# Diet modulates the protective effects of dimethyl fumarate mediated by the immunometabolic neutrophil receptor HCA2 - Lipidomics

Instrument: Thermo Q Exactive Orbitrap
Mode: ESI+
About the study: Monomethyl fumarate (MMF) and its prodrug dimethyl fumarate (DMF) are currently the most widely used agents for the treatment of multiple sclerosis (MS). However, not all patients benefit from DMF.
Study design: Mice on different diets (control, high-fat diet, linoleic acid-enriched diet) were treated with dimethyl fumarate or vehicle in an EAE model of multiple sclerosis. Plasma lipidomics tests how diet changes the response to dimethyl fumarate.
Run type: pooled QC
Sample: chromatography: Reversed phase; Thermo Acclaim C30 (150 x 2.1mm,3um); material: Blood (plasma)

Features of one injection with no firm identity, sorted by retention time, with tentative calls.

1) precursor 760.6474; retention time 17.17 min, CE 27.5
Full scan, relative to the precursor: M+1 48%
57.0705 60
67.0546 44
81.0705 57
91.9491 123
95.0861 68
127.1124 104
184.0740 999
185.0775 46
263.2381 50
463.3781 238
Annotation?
Small ions: 95.0861 C7H11+, 81.0705 C6H9+, 57.0705 C4H9+. No formula scored well. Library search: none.

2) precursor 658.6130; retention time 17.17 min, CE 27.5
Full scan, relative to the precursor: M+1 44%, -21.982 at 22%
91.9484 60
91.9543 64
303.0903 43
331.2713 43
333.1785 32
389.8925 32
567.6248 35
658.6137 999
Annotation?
Ion formula probably C41H81NNaO3+. Another ion of the same compound would help confirm this.

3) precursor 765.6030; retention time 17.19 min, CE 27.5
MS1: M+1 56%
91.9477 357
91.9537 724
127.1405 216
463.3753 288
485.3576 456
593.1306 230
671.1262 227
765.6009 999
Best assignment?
Ion formula probably C49H81O6+. This scan alone may not settle the call. Some main peaks are unassigned, so the spectrum may be mixed.

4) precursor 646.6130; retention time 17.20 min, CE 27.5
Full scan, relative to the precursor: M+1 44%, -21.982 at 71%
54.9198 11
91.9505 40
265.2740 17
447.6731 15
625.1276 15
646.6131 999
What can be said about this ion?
Ion formula probably C42H80NO3+. This scan alone may not settle the call.

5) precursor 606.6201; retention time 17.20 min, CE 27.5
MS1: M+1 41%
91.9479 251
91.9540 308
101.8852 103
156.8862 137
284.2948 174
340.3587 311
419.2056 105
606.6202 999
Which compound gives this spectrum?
Ion formula probably C40H80NO2+. Another ion of the same compound would help confirm this.

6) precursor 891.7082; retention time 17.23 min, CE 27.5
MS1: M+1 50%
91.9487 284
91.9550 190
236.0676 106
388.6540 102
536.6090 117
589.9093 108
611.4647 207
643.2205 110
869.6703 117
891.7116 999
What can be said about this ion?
Ion formula probably C55H96NaO7+. This scan alone may not settle the call.

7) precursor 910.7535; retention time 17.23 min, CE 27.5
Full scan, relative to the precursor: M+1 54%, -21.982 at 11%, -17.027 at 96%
81.0700 898 C6H9+
91.9491 999
95.0856 987 C7H11+
99.0511 574
109.1014 725 C8H13+
121.1027 679 C9H13+
133.1018 606 C10H13+
What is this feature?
Ion formula probably C54H104NO7S+. Confidence 0.61.

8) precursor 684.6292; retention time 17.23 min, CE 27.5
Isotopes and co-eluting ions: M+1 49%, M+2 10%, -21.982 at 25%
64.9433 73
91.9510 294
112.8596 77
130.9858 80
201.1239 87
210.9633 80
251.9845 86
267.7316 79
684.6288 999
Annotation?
Reads as inorganic or metal-containing ion. Confidence 0.65.
